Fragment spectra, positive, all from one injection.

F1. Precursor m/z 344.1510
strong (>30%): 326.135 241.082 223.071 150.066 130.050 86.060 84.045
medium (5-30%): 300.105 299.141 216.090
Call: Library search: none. Tentative formulas, best first: C12H27NO8P+, score 0.10. Fragments with one fitting formula: 86.060 C4H8NO+, 84.045 C4H6NO+. RT = 319 s

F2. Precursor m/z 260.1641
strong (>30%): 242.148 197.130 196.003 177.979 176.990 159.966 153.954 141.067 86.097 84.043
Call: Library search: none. No formula scored well. Fragments with one fitting formula: 86.097 C5H12N+. RT = 322 s

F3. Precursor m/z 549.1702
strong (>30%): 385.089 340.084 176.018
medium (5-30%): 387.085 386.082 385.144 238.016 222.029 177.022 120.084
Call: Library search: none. Tentative formulas, best first: C24H29N4O9S+, score 0.10. RT = 296 s

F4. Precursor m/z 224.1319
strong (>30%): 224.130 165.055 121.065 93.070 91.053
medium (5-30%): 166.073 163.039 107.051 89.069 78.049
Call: Best ion formula, uncertain: C12H18NO3+. This scan alone may not settle the call. RT = 317 s.
Peak assignments: 91.053 = C7H7+ (loss of C5H11NO3); 93.070 = C7H9+ (loss of C5H9NO3); 107.051 = C7H7O+ (loss of C5H11NO2); 121.065 = C8H9O+ (loss of C4H9NO2); 165.055 = C9H9O3+ (loss of C3H9N); 224.130 = precursor

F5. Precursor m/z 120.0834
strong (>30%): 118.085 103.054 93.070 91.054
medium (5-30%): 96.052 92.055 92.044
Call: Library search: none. No formula scored well. Neutral losses: HCN to 93.070. RT = 300 s

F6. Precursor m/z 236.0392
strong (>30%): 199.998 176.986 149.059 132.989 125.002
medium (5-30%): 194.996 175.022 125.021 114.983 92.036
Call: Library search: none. No formula scored well. RT = 298 s

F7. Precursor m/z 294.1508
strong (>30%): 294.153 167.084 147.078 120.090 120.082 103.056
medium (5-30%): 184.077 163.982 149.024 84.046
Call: Best ion formula, uncertain: C14H20N3O4+. This scan alone may not settle the call. RT = 301 s.
Peak assignments: 84.046 = C4H6NO+; 120.082 = C8H10N+ (loss of C6H10N2O4); 147.078 = C5H11N2O3+ (loss of C9H9NO); 149.024 = C8H5O3+ (loss of C6H15N3O); 167.084 = C13H11+ (loss of CH9N3O4); 184.077 = C12H10NO+ (loss of C2H10N2O3)
Structure candidates for C14H19N3O4 [M+H]+, most likely first: 9% Phe-Gln, NC(=O)CCC(NC(=O)C(N)Cc1ccccc1)C(=O)O; 4% Phenylalanyl-Gamma-glutamate, NC(CCC(=O)NC(=O)C(N)Cc1ccccc1)C(=O)O; 87% none of these

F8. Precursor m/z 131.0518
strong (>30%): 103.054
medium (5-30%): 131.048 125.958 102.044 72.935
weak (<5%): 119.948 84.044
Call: Likely formula C9H6O ([M+H]+, ion C9H7O+). RT = 295 s.
Peak assignments: 103.054 = C8H7+ (loss of CO); 131.048 = precursor
Structure candidates for C9H8O2 [M+H-H2O]+, most likely first: 15% Cinnamic acid, O=C(O)C=Cc1ccccc1; 85% none of these

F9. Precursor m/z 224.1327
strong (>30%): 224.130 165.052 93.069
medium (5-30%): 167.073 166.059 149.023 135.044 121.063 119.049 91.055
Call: The ion is C12H18NO3+. RT = 285 s.
Peak assignments: 91.055 = C7H7+ (loss of C5H11NO3); 93.069 = C7H9+ (loss of C5H9NO3); 119.049 = C8H7O+ (loss of C4H11NO2); 121.063 = C8H9O+ (loss of C4H9NO2); 135.044 = C8H7O2+ (loss of C4H11NO); 224.130 = precursor

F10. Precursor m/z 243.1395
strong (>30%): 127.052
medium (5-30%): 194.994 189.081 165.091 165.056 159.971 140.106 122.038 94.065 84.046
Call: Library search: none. No formula scored well. Neutral losses: C6H6 to 165.091. RT = 323 s

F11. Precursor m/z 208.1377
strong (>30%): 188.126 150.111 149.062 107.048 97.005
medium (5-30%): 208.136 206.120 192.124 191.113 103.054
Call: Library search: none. No formula scored well. Neutral losses: C3H9N to 149.062. RT = 320 s

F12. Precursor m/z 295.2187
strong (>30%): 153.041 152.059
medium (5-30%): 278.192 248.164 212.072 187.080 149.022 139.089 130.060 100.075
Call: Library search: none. No formula scored well. Neutral losses: NH3 to 278.192. RT = 319 s

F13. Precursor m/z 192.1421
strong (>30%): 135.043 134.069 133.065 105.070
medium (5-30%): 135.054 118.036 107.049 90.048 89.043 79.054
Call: Best ion formula, uncertain: C12H18NO+. This scan alone may not settle the call. RT = 316 s.
Peak assignments: 79.054 = C6H7+ (loss of C6H11NO); 105.070 = C8H9+ (loss of C4H9NO); 107.049 = C7H7O+ (loss of C5H11N); 133.065 = C9H9O+ (loss of C3H9N)

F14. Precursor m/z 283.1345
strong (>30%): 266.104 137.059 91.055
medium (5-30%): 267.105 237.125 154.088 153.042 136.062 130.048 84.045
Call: Likely formula C13H18N2O5 ([M+H]+, ion C13H19N2O5+). RT = 310 s.
Peak assignments: 84.045 = C4H6NO+ (loss of C9H13NO4); 91.055 = C7H7+ (loss of C6H12N2O5); 130.048 = C5H8NO3+ (loss of C8H11NO2); 136.062 = C4H10NO4+ (loss of C9H9NO); 137.059 = C8H9O2+ (loss of C5H10N2O3); 154.088 = C8H12NO2+ (loss of C5H7NO3); 237.125 = C12H17N2O3+ (loss of CH2O2); 266.104 = C13H16NO5+ (loss of NH3)
Structure candidates for C13H18N2O5 [M+H]+, most likely first: 18% NC(=O)CCC(NCCc1ccc(O)c(O)c1)C(=O)O; 6% NC(CCC(=O)NCCc1ccc(O)c(O)c1)C(=O)O; 76% none of these

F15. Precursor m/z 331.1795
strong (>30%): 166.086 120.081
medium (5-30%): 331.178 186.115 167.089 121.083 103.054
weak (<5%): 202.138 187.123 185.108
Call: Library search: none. Tentative formulas, best first: C17H23N4O3+, score 0.35. RT = 293 s
